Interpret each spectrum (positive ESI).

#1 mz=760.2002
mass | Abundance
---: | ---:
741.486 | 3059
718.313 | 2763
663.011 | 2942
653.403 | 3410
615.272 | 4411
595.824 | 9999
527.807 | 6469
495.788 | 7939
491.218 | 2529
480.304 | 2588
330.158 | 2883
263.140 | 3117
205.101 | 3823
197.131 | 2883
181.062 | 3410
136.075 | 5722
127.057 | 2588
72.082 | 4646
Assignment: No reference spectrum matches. No confident formula. The spectrum may be mixed. RT 10.2 min. CE 15.

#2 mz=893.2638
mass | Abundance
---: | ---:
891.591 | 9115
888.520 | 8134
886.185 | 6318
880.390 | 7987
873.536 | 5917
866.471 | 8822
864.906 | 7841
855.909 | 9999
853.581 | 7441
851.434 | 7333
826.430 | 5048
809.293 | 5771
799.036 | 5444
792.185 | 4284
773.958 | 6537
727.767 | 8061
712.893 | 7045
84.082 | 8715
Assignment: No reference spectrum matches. No confident formula. The spectrum may be mixed. RT 10.2 min. CE 15.

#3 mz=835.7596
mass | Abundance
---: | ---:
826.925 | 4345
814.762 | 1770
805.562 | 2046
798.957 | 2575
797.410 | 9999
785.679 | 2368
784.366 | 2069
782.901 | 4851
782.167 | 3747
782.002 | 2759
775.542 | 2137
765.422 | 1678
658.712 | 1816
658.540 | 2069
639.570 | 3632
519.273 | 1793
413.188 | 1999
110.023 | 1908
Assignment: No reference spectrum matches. No confident formula. The spectrum may be mixed. RT 10.2 min. CE 15.

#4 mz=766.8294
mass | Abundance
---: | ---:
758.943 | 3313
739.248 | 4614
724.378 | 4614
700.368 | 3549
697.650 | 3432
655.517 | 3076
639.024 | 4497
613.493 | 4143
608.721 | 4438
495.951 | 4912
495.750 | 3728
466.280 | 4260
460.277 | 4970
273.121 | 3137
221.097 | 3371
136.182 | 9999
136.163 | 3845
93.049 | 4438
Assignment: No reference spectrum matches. No confident formula. The spectrum may be mixed. RT 10.2 min. CE 15.

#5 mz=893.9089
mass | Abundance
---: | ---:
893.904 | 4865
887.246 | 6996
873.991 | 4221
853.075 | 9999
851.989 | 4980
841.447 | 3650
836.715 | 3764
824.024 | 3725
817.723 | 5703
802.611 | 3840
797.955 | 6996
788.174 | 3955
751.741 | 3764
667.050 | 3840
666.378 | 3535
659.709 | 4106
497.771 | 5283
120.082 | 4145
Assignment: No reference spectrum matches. No confident formula. The spectrum may be mixed. RT 10.2 min. CE 15.

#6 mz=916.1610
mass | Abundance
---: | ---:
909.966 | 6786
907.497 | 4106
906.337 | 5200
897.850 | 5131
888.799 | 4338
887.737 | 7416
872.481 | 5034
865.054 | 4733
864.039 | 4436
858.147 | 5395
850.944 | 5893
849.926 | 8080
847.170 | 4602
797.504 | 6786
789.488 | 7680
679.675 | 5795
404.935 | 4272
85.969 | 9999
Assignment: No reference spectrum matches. No confident formula. The spectrum may be mixed. RT 10.3 min. CE 15.

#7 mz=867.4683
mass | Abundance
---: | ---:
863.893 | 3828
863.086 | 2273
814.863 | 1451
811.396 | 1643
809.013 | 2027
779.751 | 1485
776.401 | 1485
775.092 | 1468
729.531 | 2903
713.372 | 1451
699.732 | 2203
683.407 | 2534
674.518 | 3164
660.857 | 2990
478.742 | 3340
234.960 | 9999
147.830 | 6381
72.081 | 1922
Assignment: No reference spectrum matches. No confident formula. The spectrum may be mixed. RT 10.3 min. CE 15.

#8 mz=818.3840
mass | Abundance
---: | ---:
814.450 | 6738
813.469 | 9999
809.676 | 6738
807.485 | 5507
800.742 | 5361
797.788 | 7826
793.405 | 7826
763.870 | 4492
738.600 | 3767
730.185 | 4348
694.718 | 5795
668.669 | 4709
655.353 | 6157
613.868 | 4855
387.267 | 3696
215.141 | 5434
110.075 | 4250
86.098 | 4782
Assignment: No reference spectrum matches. No confident formula. The spectrum may be mixed. RT 10.3 min. CE 15.

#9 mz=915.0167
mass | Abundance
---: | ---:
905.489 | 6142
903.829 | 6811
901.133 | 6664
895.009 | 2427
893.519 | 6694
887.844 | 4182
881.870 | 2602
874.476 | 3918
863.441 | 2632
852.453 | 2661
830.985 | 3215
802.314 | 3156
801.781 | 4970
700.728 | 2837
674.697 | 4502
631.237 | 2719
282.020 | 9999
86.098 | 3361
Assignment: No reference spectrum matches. No confident formula. The spectrum may be mixed. RT 10.3 min. CE 15.

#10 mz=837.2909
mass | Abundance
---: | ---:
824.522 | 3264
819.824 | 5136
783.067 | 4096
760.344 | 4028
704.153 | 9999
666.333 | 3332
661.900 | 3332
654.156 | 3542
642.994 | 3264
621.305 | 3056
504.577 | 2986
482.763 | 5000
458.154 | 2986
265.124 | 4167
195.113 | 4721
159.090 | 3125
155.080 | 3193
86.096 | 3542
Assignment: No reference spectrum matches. No confident formula. The spectrum may be mixed. RT 10.4 min. CE 15.

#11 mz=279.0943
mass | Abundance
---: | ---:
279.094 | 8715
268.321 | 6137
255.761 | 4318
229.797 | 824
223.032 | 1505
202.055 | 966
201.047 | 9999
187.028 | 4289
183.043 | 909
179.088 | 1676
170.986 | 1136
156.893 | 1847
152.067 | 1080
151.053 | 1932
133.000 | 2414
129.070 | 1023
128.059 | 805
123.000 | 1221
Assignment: Tentatively Triphenylphosphine oxide, O=P(c1ccccc1)(c1ccccc1)c1ccccc1 (C18H15OP, [M+H]+). RT 10.4 min. CE 15.

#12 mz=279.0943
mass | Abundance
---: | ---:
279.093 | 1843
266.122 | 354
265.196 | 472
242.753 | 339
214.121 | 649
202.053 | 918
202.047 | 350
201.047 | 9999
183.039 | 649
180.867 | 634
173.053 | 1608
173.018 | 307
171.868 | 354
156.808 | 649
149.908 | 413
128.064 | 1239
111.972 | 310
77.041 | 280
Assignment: Tentatively Triphenylphosphine oxide, O=P(c1ccccc1)(c1ccccc1)c1ccccc1 (C18H15OP, [M+H]+). A better scan would help confirm this. RT 10.4 min. CE 15.
Peaks: 201.047 = C12H10OP+ (loss of C6H6) | 279.093 = C18H16OP+ precursor
Ranked candidates for C18H15OP [M+H]+: Triphenylphosphine oxide, O=P(c1ccccc1)(c1ccccc1)c1ccccc1 (58%) | something else (42%)

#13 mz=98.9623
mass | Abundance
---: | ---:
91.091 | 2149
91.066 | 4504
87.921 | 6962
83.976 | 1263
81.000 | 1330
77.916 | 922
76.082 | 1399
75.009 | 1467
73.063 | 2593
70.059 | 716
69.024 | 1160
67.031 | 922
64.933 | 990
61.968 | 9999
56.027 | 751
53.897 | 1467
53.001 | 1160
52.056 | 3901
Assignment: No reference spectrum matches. No confident formula. The spectrum may be mixed. RT 10.4 min. CE 15.

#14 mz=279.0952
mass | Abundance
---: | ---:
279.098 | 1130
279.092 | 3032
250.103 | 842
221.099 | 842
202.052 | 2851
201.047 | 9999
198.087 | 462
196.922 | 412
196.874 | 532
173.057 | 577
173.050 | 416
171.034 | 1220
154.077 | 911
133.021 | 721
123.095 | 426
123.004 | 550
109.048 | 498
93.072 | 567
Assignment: Triphenylphosphine oxide, O=P(c1ccccc1)(c1ccccc1)c1ccccc1; C18H15OP, [M+H]+. No standard was run. A better scan would help confirm this. RT 10.5 min. CE 15.
Peaks: 201.047 = C12H10OP+ (*P(=O)(c1ccccc1)c1ccccc1) | 279.092 = C18H16OP+ precursor
Ranked candidates for C18H15OP [M+H]+: Triphenylphosphine oxide, O=P(c1ccccc1)(c1ccccc1)c1ccccc1 (92%) | something else (8%)

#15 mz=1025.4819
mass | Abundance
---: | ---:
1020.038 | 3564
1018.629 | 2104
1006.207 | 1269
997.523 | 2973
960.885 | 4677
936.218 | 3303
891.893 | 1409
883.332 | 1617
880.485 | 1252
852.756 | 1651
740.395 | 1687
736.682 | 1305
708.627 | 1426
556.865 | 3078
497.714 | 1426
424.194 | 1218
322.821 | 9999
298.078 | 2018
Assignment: Best ion formula, uncertain: C42H83N4O16P2S2+. Another ion of the same compound would help confirm this. Some main peaks are unassigned, so the spectrum may be mixed. The spectrum may be mixed. RT 10.5 min. CE 15.

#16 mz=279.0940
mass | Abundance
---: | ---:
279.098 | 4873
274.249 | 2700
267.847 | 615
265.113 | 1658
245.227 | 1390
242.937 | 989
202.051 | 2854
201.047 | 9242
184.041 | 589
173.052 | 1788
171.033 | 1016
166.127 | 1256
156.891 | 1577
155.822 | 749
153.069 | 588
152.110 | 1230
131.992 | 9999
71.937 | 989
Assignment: Best ion formula, uncertain: C18H16OP+. Some main peaks are unassigned, so the spectrum may be mixed. RT 10.5 min. CE 15.

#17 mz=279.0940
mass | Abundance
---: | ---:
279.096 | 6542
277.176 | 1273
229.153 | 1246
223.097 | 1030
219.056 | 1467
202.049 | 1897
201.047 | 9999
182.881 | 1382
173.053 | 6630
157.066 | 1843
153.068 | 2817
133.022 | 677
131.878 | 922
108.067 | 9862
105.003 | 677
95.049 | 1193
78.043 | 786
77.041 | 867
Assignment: Tentatively Triphenylphosphine oxide, O=P(c1ccccc1)(c1ccccc1)c1ccccc1 (C18H15OP, [M+H]+). RT 10.5 min. CE 15.

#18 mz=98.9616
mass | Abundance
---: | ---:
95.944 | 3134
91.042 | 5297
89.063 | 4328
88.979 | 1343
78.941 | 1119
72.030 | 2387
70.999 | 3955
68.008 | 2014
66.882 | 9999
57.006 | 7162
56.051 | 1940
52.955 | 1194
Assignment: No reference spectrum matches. No confident formula. Mass differences fit CH2O2 to 52.955. RT 10.6 min. CE 15.

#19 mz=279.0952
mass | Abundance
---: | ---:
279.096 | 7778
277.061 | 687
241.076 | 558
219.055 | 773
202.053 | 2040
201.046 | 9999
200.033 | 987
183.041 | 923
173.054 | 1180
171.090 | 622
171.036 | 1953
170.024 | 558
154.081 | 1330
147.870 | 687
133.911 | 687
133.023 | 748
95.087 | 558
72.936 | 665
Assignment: Tentatively Triphenylphosphine oxide, O=P(c1ccccc1)(c1ccccc1)c1ccccc1 (C18H15OP, [M+H]+). A better scan would help confirm this. RT 10.6 min. CE 15.
Peaks: 201.046 = C12H10OP+ (loss of C6H6) | 241.076 = C15H14OP+ (loss of C3H2)
Ranked candidates for C18H15OP [M+H]+: Triphenylphosphine oxide, O=P(c1ccccc1)(c1ccccc1)c1ccccc1 (58%) | something else (42%)

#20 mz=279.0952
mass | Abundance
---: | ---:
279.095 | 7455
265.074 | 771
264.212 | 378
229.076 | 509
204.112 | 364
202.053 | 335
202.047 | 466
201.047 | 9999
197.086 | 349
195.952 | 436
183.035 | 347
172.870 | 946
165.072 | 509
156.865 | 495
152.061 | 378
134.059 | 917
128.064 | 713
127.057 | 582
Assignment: Tentatively Triphenylphosphine oxide, O=P(c1ccccc1)(c1ccccc1)c1ccccc1 (C18H15OP, [M+H]+). RT 10.6 min. CE 15.
Peaks: 201.047 = C12H10OP+ (loss of C6H6) | 229.076 = C14H14OP+ (loss of C4H2) | 265.074 = C17H14OP+ (loss of CH2) | 279.095 = C18H16OP+ precursor
Ranked candidates for C18H15OP [M+H]+: Triphenylphosphine oxide, O=P(c1ccccc1)(c1ccccc1)c1ccccc1 (61%) | 4-diphenylphosphanylphenol, Oc1ccc(P(c2ccccc2)c2ccccc2)cc1 (3%) | something else (36%)

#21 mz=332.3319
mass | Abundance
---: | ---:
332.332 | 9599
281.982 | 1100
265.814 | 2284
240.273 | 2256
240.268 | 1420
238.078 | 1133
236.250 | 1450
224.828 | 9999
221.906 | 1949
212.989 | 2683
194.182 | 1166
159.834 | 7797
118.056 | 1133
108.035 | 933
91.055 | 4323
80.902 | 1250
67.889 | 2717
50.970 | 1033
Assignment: Best ion formula, uncertain: C23H42N+. A better scan would help confirm this. Some main peaks are unassigned, so the spectrum may be mixed. RT 10.6 min. CE 15.

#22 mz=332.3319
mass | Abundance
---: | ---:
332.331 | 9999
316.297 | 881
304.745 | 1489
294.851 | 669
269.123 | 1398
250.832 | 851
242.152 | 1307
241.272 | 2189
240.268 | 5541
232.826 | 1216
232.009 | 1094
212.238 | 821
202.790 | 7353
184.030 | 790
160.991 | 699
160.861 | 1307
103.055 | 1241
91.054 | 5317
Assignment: Best ion formula, uncertain: C23H42N+. RT 10.6 min. CE 15.

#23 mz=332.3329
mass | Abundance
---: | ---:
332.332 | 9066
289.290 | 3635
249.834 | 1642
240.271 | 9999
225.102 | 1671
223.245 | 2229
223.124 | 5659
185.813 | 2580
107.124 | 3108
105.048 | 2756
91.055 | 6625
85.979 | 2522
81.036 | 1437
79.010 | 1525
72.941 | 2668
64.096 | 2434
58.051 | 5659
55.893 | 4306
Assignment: Ion formula C23H42N+; adduct and structure open. A better scan would help confirm this. Some main peaks are unassigned, so the spectrum may be mixed. RT 10.6 min. CE 15.

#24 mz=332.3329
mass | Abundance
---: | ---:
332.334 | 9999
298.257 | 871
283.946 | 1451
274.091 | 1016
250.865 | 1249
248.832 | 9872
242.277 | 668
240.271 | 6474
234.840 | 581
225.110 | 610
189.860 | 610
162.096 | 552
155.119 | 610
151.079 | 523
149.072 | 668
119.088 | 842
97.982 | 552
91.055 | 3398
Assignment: Ion formula C23H42N+; adduct and structure open. A better scan would help confirm this. RT 10.6 min. CE 15.

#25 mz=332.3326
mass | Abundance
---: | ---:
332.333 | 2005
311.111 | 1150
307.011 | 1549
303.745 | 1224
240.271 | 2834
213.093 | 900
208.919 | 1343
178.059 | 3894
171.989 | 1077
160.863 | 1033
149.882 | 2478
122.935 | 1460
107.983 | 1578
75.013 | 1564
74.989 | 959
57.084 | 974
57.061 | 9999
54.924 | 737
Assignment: Ion formula C23H42N+; adduct and structure open. A better scan would help confirm this. Some main peaks are unassigned, so the spectrum may be mixed. RT 10.7 min. CE 15.

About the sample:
Mass spectrometer: Waters SYNAPT G2-S
